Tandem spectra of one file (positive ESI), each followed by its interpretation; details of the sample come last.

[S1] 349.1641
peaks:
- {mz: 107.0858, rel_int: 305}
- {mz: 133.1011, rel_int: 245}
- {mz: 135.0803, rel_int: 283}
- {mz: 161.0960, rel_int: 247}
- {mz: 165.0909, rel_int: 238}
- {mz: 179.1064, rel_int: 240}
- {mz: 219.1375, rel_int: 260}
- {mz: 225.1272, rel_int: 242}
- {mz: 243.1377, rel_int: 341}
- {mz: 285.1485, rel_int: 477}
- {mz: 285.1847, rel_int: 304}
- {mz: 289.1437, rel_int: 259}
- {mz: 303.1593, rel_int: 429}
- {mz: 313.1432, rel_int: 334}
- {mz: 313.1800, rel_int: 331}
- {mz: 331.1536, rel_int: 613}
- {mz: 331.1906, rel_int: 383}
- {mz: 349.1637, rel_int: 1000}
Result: Ion C19H25O6+, likely [M+H]+ of C19H24O6; structure open. Confidence 0.86. Elutes at 350 s.
Fragment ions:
  107.0858 C8H11+
  161.0960 C11H13O+
  165.0909 C10H13O2+
  179.1064 C11H15O2+
  225.1272 C16H17O+
  243.1377 C16H19O2+
  285.1485 C18H21O3+ (loss of CH2O2 + H2O)
  289.1437 C17H21O4+ (loss of C2H4O2)
  303.1593 C18H23O4+ (loss of CH2O2)
  313.1432 C19H21O4+ (loss of 2 H2O)
  349.1637 precursor

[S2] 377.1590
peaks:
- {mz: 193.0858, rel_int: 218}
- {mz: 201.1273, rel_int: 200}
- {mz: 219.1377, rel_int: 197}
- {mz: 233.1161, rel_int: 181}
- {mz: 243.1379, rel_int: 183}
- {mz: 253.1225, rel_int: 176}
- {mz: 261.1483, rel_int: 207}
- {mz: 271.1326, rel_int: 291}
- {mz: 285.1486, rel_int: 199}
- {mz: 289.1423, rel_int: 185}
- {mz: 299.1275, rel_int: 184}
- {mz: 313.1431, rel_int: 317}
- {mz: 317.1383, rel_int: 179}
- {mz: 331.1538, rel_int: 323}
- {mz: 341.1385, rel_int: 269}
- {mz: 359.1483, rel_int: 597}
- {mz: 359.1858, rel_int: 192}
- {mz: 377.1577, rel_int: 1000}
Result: Mass differences fit 2 H2O to 341.1385, CH2O2 to 331.1538, CH2O2 + H2O to 313.1431, C6H8O6 to 201.1273. Elutes at 349 s.

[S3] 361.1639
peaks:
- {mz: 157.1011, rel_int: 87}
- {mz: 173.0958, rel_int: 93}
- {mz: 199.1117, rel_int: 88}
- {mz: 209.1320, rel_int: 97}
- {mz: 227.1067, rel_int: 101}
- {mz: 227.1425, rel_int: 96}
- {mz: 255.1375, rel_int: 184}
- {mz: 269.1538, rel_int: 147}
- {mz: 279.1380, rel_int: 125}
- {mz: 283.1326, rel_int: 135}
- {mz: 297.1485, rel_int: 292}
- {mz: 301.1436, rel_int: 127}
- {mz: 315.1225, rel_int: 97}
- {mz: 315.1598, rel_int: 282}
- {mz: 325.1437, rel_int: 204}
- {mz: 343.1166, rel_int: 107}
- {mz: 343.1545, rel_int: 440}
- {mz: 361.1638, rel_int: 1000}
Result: Ion C20H25O6+, likely [M+H]+ of C20H24O6; structure open. Confidence 0.83. Elutes at 349 s.
Fragment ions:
  157.1011 C12H13+
  173.0958 C12H13O+
  199.1117 C14H15O+
  209.1320 C16H17+
  227.1067 C15H15O2+
  269.1538 C18H21O2+ (loss of C2H4O4)
  279.1380 C19H19O2+ (loss of CH6O4)
  283.1326 C18H19O3+ (loss of C2H6O3)
  297.1485 C19H21O3+ (loss of CH2O2 + H2O)
  301.1436 C18H21O4+ (loss of C2H4O2)
  315.1225 C18H19O5+ (loss of C2H6O)
  315.1598 C19H23O4+ (loss of CH2O2)
  325.1437 C20H21O4+ (loss of 2 H2O)
  343.1545 C20H23O5+ (loss of H2O)
  361.1638 precursor

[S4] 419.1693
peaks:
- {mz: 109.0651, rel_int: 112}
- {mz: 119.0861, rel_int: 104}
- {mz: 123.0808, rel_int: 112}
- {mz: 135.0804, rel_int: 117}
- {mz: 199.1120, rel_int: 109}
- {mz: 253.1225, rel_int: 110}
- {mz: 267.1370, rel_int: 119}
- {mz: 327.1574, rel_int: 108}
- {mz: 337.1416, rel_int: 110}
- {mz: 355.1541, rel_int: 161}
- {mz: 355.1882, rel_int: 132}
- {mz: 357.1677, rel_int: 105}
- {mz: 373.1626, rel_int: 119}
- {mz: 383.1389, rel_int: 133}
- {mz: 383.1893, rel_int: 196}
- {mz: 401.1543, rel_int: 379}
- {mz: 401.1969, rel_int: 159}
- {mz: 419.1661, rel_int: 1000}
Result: Mass differences fit CH2O2 + H2O to 355.1541. Low-mass fragments fit 123.0808 C8H11O+, 119.0861 C9H11+, 109.0651 C7H9O+. Elutes at 347 s.

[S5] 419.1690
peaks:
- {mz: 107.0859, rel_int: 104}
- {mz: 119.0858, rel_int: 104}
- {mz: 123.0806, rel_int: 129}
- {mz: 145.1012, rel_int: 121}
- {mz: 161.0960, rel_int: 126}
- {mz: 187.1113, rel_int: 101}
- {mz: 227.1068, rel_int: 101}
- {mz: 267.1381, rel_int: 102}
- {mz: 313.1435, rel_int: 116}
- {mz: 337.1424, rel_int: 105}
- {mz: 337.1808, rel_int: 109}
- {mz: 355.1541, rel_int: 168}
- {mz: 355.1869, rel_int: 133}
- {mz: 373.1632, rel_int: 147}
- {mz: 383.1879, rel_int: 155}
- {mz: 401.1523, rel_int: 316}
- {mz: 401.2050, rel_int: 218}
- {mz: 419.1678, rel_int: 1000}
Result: Mass differences fit CH2O2 + H2O to 355.1541. Low-mass fragments fit 161.0960 C11H13O+, 123.0806 C8H11O+, 119.0858 C9H11+, 107.0859 C8H11+. Elutes at 353 s.

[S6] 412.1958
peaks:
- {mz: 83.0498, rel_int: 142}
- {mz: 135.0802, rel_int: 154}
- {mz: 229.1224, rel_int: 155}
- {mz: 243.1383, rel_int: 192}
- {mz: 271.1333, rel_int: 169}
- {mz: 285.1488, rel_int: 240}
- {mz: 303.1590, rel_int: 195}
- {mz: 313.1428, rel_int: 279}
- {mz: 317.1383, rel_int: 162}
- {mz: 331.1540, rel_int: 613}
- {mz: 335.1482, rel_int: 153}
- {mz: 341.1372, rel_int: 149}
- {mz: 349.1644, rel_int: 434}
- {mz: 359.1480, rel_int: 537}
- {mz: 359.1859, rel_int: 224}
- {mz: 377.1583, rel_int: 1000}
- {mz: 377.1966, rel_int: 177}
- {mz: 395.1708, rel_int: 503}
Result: Ion C20H30NO8+, likely [M+NH4]+ of C20H26O8; structure open. Confidence 0.97. Elutes at 354 s.
Fragment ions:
  83.0498 C5H7O+
  229.1224 C15H17O2+
  243.1383 C16H19O2+
  271.1333 C17H19O3+
  285.1488 C18H21O3+
  303.1590 C18H23O4+
  317.1383 C18H21O5+ (loss of C2H9NO3)
  331.1540 C19H23O5+ (loss of CH7NO3)
  349.1644 C19H25O6+ (loss of CH5NO2)
  395.1708 C20H27O8+ (loss of NH3)

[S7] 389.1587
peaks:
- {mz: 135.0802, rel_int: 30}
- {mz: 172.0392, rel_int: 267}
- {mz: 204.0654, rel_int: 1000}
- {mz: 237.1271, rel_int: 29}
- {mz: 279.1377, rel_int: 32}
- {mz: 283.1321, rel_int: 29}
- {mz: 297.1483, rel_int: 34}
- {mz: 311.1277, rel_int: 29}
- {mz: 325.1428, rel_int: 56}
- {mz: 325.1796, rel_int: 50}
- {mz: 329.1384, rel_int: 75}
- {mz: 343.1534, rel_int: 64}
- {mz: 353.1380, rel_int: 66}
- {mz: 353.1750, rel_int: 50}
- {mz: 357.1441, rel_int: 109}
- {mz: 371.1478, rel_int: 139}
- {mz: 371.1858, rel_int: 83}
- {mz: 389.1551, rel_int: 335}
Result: Likely metal adduct ion. Confidence 0.53. Elutes at 350 s.

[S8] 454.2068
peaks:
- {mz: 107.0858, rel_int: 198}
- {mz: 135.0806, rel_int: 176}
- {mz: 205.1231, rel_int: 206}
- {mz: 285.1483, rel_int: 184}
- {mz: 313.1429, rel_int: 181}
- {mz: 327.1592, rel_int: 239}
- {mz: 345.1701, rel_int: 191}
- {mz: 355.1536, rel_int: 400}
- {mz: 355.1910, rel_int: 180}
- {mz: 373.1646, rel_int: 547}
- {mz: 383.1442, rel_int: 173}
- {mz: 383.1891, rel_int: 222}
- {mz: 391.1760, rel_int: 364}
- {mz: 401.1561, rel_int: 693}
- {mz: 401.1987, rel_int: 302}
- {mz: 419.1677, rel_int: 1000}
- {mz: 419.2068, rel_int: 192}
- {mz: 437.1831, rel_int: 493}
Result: Ion C22H32NO9+, likely [M+NH4]+ of C22H28O9; structure open. Confidence 0.95. Elutes at 353 s.
Fragment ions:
  107.0858 C8H11+
  205.1231 C13H17O2+
  285.1483 C18H21O3+
  327.1592 C20H23O4+
  345.1701 C20H25O5+
  373.1646 C21H25O6+ (loss of CH7NO3)
  391.1760 C21H27O7+ (loss of CH5NO2)

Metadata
Source given for the study: environmental samples
MS platform: Q Exactive
Preparation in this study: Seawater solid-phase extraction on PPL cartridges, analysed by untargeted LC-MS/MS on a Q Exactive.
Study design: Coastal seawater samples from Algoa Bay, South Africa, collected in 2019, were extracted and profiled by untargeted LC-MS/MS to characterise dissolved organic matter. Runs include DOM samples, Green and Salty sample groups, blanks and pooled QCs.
Material: coastal sea water DOM
Extract: PPL solid-phase extraction
Study: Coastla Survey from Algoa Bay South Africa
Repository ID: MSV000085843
